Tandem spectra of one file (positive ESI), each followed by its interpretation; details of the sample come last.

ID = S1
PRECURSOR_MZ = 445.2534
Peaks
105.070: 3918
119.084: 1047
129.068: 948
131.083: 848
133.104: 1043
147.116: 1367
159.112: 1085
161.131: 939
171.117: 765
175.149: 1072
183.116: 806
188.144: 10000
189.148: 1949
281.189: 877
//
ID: By mass alone: 171.117 C13H15+, 105.070 C8H9+. No formula scored well. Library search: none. Eluted at 5.0 min.

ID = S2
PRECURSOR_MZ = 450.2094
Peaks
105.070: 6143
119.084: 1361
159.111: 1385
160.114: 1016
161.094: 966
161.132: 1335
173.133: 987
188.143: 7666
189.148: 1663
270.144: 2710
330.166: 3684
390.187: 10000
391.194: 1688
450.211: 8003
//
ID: Precursor loses C2H4O2 to 390.187. By mass alone: 173.133 C13H17+, 161.132 C12H17+, 105.070 C8H9+. No formula scored well. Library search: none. Eluted at 5.0 min.

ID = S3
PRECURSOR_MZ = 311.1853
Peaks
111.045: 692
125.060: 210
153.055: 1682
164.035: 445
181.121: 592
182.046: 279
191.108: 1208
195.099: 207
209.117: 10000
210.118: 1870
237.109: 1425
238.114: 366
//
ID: Best ion formula, uncertain: C17H27O5+. A better scan would help confirm this. Confidence 0.85. Eluted at 5.1 min.
Fragment ions: 153.055 C8H9O3+; 209.117 C12H17O3+

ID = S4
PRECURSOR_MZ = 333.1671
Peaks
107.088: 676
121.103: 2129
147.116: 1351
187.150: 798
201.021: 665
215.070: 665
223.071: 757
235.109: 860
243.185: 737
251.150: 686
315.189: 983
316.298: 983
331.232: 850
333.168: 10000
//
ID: Best ion formula, uncertain: C17H26NaO5+. This ion alone may not settle the call. Eluted at 5.1 min.

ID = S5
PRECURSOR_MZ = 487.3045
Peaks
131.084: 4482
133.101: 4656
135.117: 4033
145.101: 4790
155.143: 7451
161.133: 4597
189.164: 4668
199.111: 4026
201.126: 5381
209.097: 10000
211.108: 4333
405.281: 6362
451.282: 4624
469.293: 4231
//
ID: Best ion formula, uncertain: C29H43O6+. Confidence 0.82. Eluted at 5.1 min.
Fragment ions: 133.101 C10H13+; 135.117 C10H15+; 145.101 C11H13+; 155.143 C10H19O+; 161.133 C12H17+; 189.164 C14H21+; 199.111 C14H15O+; 209.097 C15H13O+; 451.282 C29H39O4+ (2 H2O lost); 469.293 C29H41O5+ (H2O lost)

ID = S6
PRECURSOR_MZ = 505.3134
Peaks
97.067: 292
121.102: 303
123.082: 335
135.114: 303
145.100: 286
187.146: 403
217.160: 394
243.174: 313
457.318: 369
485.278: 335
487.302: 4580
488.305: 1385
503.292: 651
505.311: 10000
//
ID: Best ion formula, uncertain: C27H46NaO7+. Confidence 0.90. Eluted at 5.2 min.
Fragment ions: 217.160 C15H21O+; 243.174 C17H23O+; 457.318 C25H45O7+ (C2HNa lost); 487.302 C27H44NaO6+ (H2O lost); 505.311 precursor

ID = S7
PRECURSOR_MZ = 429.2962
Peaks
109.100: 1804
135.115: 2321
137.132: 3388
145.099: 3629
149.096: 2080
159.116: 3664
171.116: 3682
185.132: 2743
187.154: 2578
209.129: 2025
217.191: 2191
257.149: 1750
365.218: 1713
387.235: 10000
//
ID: By mass alone: 159.116 C12H15+, 149.096 C10H13O+, 137.132 C10H17+. No formula scored well. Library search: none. Eluted at 5.2 min.

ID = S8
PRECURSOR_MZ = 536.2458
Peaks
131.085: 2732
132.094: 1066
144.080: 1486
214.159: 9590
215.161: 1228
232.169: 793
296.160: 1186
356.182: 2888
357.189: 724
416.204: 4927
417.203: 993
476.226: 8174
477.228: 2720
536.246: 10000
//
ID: Precursor loses C2H4O2 to 476.226, C6H12O6 to 356.182. By mass alone: 144.080 C10H10N+, 131.085 C10H11+. No formula scored well. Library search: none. Eluted at 5.3 min.

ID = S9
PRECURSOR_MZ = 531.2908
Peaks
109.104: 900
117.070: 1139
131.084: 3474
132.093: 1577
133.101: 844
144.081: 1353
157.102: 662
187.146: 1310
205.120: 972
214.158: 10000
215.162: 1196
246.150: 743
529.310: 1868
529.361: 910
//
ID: By mass alone: 144.081 C10H10N+, 133.101 C10H13+, 117.070 C9H9+. No formula scored well. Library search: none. Eluted at 5.3 min.

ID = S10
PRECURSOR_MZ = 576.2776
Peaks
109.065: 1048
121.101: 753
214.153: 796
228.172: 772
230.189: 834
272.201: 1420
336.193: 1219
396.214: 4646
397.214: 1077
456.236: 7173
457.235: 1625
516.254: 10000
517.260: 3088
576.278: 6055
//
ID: Best ion formula, uncertain: C29H39N5NaO6+. A better scan would help confirm this. Confidence 0.79. Eluted at 5.3 min.
Fragment ions: 109.065 C7H9O+; 121.101 C9H13+; 214.153 C8H21N3NaO2+; 230.189 C16H24N+; 272.201 C18H26NO+; 576.278 precursor

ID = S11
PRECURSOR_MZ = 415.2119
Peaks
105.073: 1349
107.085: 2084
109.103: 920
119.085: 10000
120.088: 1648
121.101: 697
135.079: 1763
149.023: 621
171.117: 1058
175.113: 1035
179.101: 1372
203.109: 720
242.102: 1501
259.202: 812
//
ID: Best ion formula, uncertain: C24H31O6+. Confidence 0.59. Eluted at 5.4 min.
Candidates for C24H30O6 [M+H]+, with the chance of each: Dimethyldibenzylidene sorbitol, Cc1ccc(C2OC3COC(c4ccc(C)c(C)c4)OC3C(C(O)CO)O2)cc1C: 0.15; other: 0.85
Fragment ions: 107.085 C8H11+; 119.085 C9H11+; 121.101 C9H13+; 149.023 C8H5O3+; 171.117 C13H15+

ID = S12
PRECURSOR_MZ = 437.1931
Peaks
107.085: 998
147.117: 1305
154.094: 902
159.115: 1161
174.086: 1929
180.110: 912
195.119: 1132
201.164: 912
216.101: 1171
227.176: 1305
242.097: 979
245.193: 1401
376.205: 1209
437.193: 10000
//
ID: Best ion formula, uncertain: C24H30NaO6+. A better scan would help confirm this. Eluted at 5.4 min.

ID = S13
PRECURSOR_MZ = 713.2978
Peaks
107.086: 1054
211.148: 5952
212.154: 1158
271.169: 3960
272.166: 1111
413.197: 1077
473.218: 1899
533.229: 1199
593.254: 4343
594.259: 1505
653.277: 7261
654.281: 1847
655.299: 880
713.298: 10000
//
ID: Best ion formula, uncertain: C32H50NaO16+. A better scan would help confirm this. Confidence 0.81. Eluted at 5.4 min.
Fragment ions: 107.086 C8H11+; 211.148 C16H19+; 271.169 C18H23O2+; 593.254 C28H42NaO12+; 653.277 C30H46NaO14+ (C2H4O2 lost); 655.299 C32H47O14+ (H3NaO2 lost); 713.298 precursor

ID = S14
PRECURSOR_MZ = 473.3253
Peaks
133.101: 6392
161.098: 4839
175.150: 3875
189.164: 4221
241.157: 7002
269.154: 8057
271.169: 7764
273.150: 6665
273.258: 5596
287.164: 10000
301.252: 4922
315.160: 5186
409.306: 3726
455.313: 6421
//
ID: Composition C29H45O5+; not identified further. A better scan would help confirm this. Confidence 0.97. Eluted at 5.5 min.
Candidates for C29H44O5 [M+H]+, with the chance of each: CC(=O)C1CCC2(C(=O)O)CCC3(C)C(CCC4C5(C)CCC(=O)C(C)(C)C5C(O)CC43C)C12: 0.17; other: 0.83
Fragment ions: 133.101 C10H13+; 189.164 C14H21+; 269.154 C18H21O2+; 271.169 C18H23O2+; 273.258 C20H33+; 287.164 C18H23O3+; 301.252 C21H33O+; 315.160 C19H23O4+; 455.313 C29H43O4+ (H2O lost)

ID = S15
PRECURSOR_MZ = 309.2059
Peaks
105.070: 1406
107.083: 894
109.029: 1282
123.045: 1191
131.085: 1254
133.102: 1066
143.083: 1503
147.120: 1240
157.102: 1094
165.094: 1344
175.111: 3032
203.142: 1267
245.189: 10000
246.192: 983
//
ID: Composition C18H29O4+; not identified further. A better scan would help confirm this. Confidence 0.94. Eluted at 5.5 min.
Fragment ions: 105.070 C8H9+; 109.029 C6H5O2+; 131.085 C10H11+; 157.102 C12H13+; 175.111 C12H15O+; 203.142 C14H19O+; 245.189 C17H25O+ (CH2O2 + H2O lost)

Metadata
Organism: Atta texana
Instrument: maXis
Setting: fungus garden layer C
Extract: dichloromethane-methanol (2:1)
Method: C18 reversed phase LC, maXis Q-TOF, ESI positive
Material: fungus garden
Title: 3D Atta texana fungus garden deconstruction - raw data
Keywords: Atta texana, Fungus-growing Atta texana
Accession: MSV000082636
